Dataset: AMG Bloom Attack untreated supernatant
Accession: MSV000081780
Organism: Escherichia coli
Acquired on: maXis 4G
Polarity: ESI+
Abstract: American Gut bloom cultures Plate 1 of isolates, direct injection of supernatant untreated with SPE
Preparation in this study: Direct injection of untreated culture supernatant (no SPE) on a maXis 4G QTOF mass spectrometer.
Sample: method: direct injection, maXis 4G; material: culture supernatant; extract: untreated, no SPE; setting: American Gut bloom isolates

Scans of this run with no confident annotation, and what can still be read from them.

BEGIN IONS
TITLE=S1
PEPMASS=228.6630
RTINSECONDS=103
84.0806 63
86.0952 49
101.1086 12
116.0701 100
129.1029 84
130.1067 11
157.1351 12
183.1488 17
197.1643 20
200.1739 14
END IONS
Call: Formula: undetermined. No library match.

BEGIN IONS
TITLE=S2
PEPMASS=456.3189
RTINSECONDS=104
84.0808 31 C5H10N+
116.0708 23 C5H10NO2+
129.1025 33 C6H13N2O+
197.1652 13 C11H21N2O+
217.1192 30 C9H17N2O4+
229.1549 16 C11H21N2O3+
341.2550 42 C17H33N4O3+
360.6880 100
361.1866 35
456.3163 55 C22H42N5O5+ precursor
END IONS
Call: Likely formula C22H41N5O5 ([M+H]+, ion C22H42N5O5+).

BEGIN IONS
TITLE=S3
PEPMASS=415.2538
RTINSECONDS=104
86.0953 31
183.1506 27
197.1280 47 C10H17N2O2+
211.1434 17 C11H19N2O2+
219.1112 40
244.1302 19
316.1858 94 C14H26N3O5+
317.6815 37
318.1751 16
415.2563 100 C19H35N4O6+ precursor
END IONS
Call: Likely formula C19H34N4O6 ([M+H]+, ion C19H35N4O6+).

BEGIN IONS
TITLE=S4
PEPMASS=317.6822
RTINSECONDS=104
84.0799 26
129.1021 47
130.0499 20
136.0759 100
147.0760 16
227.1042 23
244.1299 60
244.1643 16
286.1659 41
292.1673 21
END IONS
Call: Formula: undetermined. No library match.

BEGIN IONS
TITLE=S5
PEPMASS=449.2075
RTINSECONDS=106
104.0521 100 C4H10NS+
116.0704 63 C5H10NO2+
130.0865 46 C6H12NO2+
157.0978 16 C7H13N2O2+
175.1077 25 C7H15N2O3+
185.0925 75 C8H13N2O3+
203.1041 58
247.1111 98 C10H19N2O3S+
316.1330 75 C13H22N3O4S+
334.1480 14 C12H22N4O7+•
END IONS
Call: Likely CSCCC(NC(=O)C(NC(=O)C(N)C(C)O)C(C)O)C(=O)N1CCCC1C(=O)O or a close isomer (C18H32N4O7S, [M+H]+). Class: Carboxylic acids and derivatives.
Candidates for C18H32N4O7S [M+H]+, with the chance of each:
- CSCCC(NC(=O)C(NC(=O)C(N)C(C)O)C(C)O)C(=O)N1CCCC1C(=O)O, p=0.78
- not listed, p=0.22

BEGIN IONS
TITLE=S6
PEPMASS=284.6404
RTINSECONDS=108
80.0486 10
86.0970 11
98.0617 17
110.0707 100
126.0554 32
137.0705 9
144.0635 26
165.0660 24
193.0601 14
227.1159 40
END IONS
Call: Formula: undetermined. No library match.

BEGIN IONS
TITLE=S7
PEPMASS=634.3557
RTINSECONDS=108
129.1022 38 C6H13N2O+
136.0762 11 C8H10NO+
147.0762 17 C5H11N2O3+
244.1299 100
292.1646 12 C15H22N3O3+
300.1583 10
344.1813 21
391.2284 13
399.2233 13 C18H31N4O6+
634.3566 98 C30H48N7O8+ precursor
END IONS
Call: Tentative composition C30H48N7O8+.
Candidates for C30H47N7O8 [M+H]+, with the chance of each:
- CC(C)C(NC(=O)C(CCCCN)NC(=O)C(N)Cc1ccc(O)cc1)C(=O)N1CCCC1C(=O)NC(CCC(N)=O)C(=O)O (in silico), p=0.13
- not listed, p=0.87

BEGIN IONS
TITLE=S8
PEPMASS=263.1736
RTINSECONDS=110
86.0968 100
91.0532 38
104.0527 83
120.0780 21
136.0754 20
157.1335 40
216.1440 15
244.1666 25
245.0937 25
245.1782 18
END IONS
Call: Fragments with one fitting formula: 157.1335 C8H17N2O+, 86.0968 C5H12N+. Formula: undetermined. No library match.

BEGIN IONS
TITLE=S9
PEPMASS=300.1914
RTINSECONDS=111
84.0856 9
86.0946 63
116.0699 100 C5H10NO2+
142.0847 8
157.1337 35 C8H17N2O+
158.1171 7 C8H16NO2+
185.1281 22 C9H17N2O2+
187.1445 11 C9H19N2O2+
189.1242 9 C8H17N2O3+
199.1810 32 C11H23N2O+
END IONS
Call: Likely formula C14H25N3O4 ([M+H]+, ion C14H26N3O4+). A better scan would help confirm this.
Candidates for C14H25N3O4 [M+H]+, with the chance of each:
- Ala-Ile-Pro, CCC(C)C(NC(=O)C(C)N)C(=O)N1CCCC1C(=O)O, p=0.10
- Leu-Ala-Pro, CC(C)CC(N)C(=O)NC(C)C(=O)N1CCCC1C(=O)O, p=0.10
- Ala-Leu-Pro, CC(C)CC(NC(=O)C(C)N)C(=O)N1CCCC1C(=O)O, p=0.07
- Ile-Ala-Pro, CCC(C)C(N)C(=O)NC(C)C(=O)N1CCCC1C(=O)O, p=0.07
- not listed, p=0.66

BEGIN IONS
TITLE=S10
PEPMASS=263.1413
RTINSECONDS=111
86.0965 100 C5H12N+
104.0522 90 C4H10NS+
116.0692 30
120.0774 31
129.1003 16
157.1342 44 C8H17N2O+
175.0840 20
244.1651 41
251.0815 22
263.1411 22 C11H23N2O3S+ precursor
END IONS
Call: Tentative composition C11H23N2O3S+. Possibly formed in the source.

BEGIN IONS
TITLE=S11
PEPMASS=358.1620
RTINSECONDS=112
84.0447 15 C4H6NO+
84.0806 15 C5H10N+
86.0950 20
110.0711 53 C5H8N3+
116.0704 100 C5H10NO2+
129.1021 36 C6H13N2O+
134.0441 19 C4H8NO4+
176.1199 11 C12H16O+•
197.1276 18 C10H17N2O2+
289.1601 22
END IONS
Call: Tentative composition C15H24N3O7+. A better scan would help confirm this.

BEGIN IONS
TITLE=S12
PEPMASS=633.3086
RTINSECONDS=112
86.0953 26
159.0770 23 C6H11N2O3+
187.0737 31 C10H9N3O+•
229.1190 23
244.1285 35 C10H18N3O4+
300.1577 47
334.1610 20 C13H24N3O7+
344.1821 100 C15H26N3O6+
399.2253 27
631.2993 35
END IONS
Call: Tentative composition C26H45N6O12+.

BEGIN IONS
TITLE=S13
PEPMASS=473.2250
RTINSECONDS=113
86.0958 3
150.0541 11 C8H8NO2+
151.0625 13 C8H9NO2+•
157.0980 12 C7H13N2O2+
168.0657 11 C8H10NO3+
214.0536 27
229.1547 100 C11H21N2O3+
245.1126 28 C10H17N2O5+
246.1184 4
249.0912 44 C17H13O2+
END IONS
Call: Tentative composition C20H33N4O9+. This ion alone may not settle the call.

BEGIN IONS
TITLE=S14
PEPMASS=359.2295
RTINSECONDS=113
84.0440 17 C4H6NO+
84.0799 32 C5H10N+
86.0963 24 C5H12N+
110.0707 62 C5H8N3+
116.0700 100 C5H10NO2+
129.1020 50 C6H13N2O+
134.0433 19
197.1272 20
289.1574 27
303.1548 15
END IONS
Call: Likely formula C16H30N4O5 ([M+H]+, ion C16H31N4O5+). A better scan would help confirm this.

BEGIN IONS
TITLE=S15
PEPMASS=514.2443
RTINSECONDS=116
86.0937 6
112.0839 3
129.1026 7 C6H13N2O+
147.0758 2 C5H11N2O3+
158.0943 3
167.0825 11
175.1186 3 C6H15N4O2+
227.0812 3
255.1454 9 C11H19N4O3+
514.2437 100 C21H36N7O6S+ precursor
END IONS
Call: Likely formula C21H35N7O6S ([M+H]+, ion C21H36N7O6S+). A better scan would help confirm this.

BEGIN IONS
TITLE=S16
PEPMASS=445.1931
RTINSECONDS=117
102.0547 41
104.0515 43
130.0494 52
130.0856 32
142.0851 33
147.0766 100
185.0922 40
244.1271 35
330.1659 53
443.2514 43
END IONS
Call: Fragments with one fitting formula: 147.0766 C5H11N2O3+, 130.0494 C5H8NO3+, 102.0547 C4H8NO2+. Formula: undetermined. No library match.

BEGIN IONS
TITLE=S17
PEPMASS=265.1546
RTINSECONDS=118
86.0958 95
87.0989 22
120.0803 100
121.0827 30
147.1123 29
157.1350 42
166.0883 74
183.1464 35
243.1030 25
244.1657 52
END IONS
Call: Likely formula C14H20N2O3 ([M+H]+, ion C14H21N2O3+). Some main peaks are unassigned, so the spectrum may be mixed.

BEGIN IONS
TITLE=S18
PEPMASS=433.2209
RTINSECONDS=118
86.0972 9 C5H12N+
112.0862 4 C5H10N3+
120.0797 28 C8H10N+
130.0983 4 C5H12N3O+
158.0932 5 C6H12N3O2+
229.1194 9 C11H13N6+
231.1118 5 C13H15N2O2+
305.1615 4 C15H21N4O3+
417.1860 3 C19H25N6O5+
433.2194 100 C20H29N6O5+ precursor
END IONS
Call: Likely formula C20H28N6O5 ([M+H]+, ion C20H29N6O5+). A better scan would help confirm this.
Candidates, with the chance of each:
- PyroGlu-Phe-Arg, NC(N)=NCCCC(NC(=O)C(Cc1ccccc1)NC(=O)C1CCC(=O)N1)C(=O)O as [M+H]+, p=0.40
- Glu-Phe-Arg, NC(N)=NCCCC(NC(=O)C(Cc1ccccc1)NC(=O)C(N)CCC(=O)O)C(=O)O as [M+H-H2O]+, p=0.05
- not listed, p=0.55

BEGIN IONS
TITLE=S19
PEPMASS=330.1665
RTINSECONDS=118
86.0957 22 C5H12N+
113.1066 14 C6H13N2+
141.1029 48 C7H13N2O+
144.0676 15 C9H8N2+•
169.0982 18
187.1438 53 C9H19N2O2+
211.1090 100
212.1088 17
215.1381 29 C10H19N2O3+
312.1536 57
END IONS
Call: Tentative composition C14H24N3O6+.

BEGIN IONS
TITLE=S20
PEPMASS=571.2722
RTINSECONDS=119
120.0815 6 C8H10N+
185.0560 23
187.1082 100 C8H15N2O3+
188.1121 9
240.0972 7 C10H14N3O4+
268.0932 24 C11H14N3O5+
286.1041 20 C11H16N3O6+
367.1596 28
368.1646 9
385.1740 18 C21H25N2O5+
END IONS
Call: Likely formula C24H38N6O10 ([M+H]+, ion C24H39N6O10+).

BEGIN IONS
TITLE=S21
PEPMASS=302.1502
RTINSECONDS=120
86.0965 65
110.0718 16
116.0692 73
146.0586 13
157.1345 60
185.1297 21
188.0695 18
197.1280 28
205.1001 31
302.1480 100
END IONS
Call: The ion is C16H20N3O3+. A better scan would help confirm this.

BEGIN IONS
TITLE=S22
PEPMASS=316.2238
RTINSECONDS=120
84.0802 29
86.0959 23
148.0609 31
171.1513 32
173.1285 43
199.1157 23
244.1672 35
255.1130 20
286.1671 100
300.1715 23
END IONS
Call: The ion is C15H30N3O4+. A better scan would help confirm this.

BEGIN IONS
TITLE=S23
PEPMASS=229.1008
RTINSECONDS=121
125.0702 40 C6H9N2O+
126.0789 5
153.1044 11
154.1035 4
181.0974 100 C9H13N2O2+
182.1026 9
212.0339 5
229.0997 47 C10H17N2O2S+ precursor
END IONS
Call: Tentative composition C10H17N2O2S+. The call may need more than this one scan.
Candidates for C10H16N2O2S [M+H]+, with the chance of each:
- cyclo(methionylpropyl), CSCCC1NC(=O)C2CCCN2C1=O, p=0.16
- not listed, p=0.84

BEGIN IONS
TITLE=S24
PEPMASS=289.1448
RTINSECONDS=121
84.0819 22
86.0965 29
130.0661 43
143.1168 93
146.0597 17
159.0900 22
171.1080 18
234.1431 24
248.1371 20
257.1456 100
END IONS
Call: Fragments with one fitting formula: 86.0965 C5H12N+. Formula: undetermined. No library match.

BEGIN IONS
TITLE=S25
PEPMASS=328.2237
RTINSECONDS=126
86.0960 36 C5H12N+
116.0702 93 C5H10NO2+
117.0729 5
185.1651 100 C10H21N2O+
186.1680 9
213.1603 52 C11H21N2O2+
214.1632 5
229.1547 6 C11H21N2O3+
END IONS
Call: [M+H]+ of C16H29N3O4; a weak lead is Leu-Val-Pro, CC(C)CC(N)C(=O)NC(C(=O)N1CCCC1C(=O)O)C(C)C or something close to it. Class: Carboxylic acids and derivatives.
Candidates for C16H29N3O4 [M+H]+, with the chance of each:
- Ile-Val-Pro, CCC(C)C(N)C(=O)NC(C(=O)N1CCCC1C(=O)O)C(C)C, p=0.10
- Val-Ile-Pro, CCC(C)C(NC(=O)C(N)C(C)C)C(=O)N1CCCC1C(=O)O, p=0.08
- Leu-Val-Pro, CC(C)CC(N)C(=O)NC(C(=O)N1CCCC1C(=O)O)C(C)C, p=0.06
- Val-Leu-Pro, CC(C)CC(NC(=O)C(N)C(C)C)C(=O)N1CCCC1C(=O)O, p=0.04
- not listed, p=0.72

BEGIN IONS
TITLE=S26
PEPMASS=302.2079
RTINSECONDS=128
86.0960 60 C5H12N+
116.0703 8 C5H10NO2+
118.0863 4
130.0650 15 C9H8N+
157.1337 100 C8H17N2O+
158.1367 8
185.1294 34
186.1348 3
231.1716 9
END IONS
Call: [M+H]+ of C14H27N3O4; a weak lead is Ala-Ile-Val, CCC(C)C(NC(=O)C(C)N)C(=O)NC(C(=O)O)C(C)C or something close to it.
Candidates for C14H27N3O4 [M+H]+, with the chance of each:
- Ala-Ile-Val, CCC(C)C(NC(=O)C(C)N)C(=O)NC(C(=O)O)C(C)C, p=0.56
- Ala-Leu-Val, CC(C)CC(NC(=O)C(C)N)C(=O)NC(C(=O)O)C(C)C, p=0.06
- not listed, p=0.38

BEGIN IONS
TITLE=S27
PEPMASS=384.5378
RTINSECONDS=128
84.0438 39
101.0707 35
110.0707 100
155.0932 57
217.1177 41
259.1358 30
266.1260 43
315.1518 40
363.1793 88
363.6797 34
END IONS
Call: Fragments with one fitting formula: 110.0707 C5H8N3+, 101.0707 C4H9N2O+, 84.0438 C4H6NO+. Formula: undetermined. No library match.

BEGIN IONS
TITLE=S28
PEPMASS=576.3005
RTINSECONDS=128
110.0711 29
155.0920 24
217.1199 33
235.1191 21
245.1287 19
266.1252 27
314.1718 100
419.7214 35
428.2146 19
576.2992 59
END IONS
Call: Fragments with one fitting formula: 155.0920 C6H11N4O+, 110.0711 C5H8N3+. Formula: undetermined. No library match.

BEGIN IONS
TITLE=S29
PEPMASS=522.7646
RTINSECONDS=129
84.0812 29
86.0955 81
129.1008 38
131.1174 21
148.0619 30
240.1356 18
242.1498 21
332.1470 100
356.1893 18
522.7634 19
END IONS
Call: Fragments with one fitting formula: 148.0619 C6H6N5+, 84.0812 C5H10N+. Formula: undetermined. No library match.

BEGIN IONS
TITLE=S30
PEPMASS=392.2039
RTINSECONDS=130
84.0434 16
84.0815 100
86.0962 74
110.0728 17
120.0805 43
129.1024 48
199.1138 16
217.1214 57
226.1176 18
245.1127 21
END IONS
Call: Fragments with one fitting formula: 129.1024 C6H13N2O+, 120.0805 C8H10N+, 86.0962 C5H12N+, 84.0815 C5H10N+. Formula: undetermined. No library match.

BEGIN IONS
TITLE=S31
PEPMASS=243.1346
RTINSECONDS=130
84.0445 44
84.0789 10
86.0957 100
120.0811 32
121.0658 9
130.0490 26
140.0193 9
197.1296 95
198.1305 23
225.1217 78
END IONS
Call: The ion is C11H19N2O4+. A better scan would help confirm this.

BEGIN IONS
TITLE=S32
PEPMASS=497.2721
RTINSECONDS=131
86.0957 7 C5H12N+
110.0700 5
127.0867 20 C6H11N2O+
136.0755 5 C8H10NO+
155.0816 20 C7H11N2O2+
213.0880 6 C10H9N6+
230.1141 100 C9H16N3O4+
231.1155 10
268.1684 6
497.2716 10 C22H37N6O7+ precursor
END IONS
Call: [M+H]+ of C22H36N6O7; a weak lead is CCC(C)C(NC(=O)C1CCCN1C(=O)CN)C(=O)N1CCCC1C(=O)NC(CC(N)=O)C(=O)O or something close to it. Class: Polypeptides.
Candidates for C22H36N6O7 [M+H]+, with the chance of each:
- CCC(C)C(NC(=O)C1CCCN1C(=O)CN)C(=O)N1CCCC1C(=O)NC(CC(N)=O)C(=O)O, p=0.30
- CC(C)CC(NC(=O)C1CCCN1C(=O)CN)C(=O)N1CCCC1C(=O)NC(CC(N)=O)C(=O)O (in silico), p=0.10
- not listed, p=0.60

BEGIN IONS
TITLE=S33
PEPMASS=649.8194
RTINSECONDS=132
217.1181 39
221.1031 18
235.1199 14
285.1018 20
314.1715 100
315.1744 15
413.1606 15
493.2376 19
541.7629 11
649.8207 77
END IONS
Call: Formula: undetermined. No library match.

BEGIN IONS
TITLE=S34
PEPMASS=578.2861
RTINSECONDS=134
120.0476 60 C4H10NOS+
148.0426 31 C5H10NO2S+
229.1553 100 C11H21N2O3+
314.1714 34 C14H24N3O5+
332.1283 30 C13H22N3O5S+
350.1383 77 C13H24N3O6S+
376.1903 60 C16H30N3O5S+
575.2820 43
576.2929 24
578.2861 45 C24H44N5O9S+ precursor
END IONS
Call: Likely formula C24H43N5O9S ([M+H]+, ion C24H44N5O9S+).
Candidates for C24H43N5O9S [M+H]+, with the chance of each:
- CC(C)CC(NC(=O)C1CCCN1C(=O)C(CCS(C)=O)NC(=O)C(NC(=O)C(N)C(C)O)C(C)O)C(=O)O (in silico), p=0.07
- CCC(C)C(NC(=O)C1CCCN1C(=O)C(CCS(C)=O)NC(=O)C(NC(=O)C(N)C(C)O)C(C)O)C(=O)O (in silico), p=0.03
- not listed, p=0.90
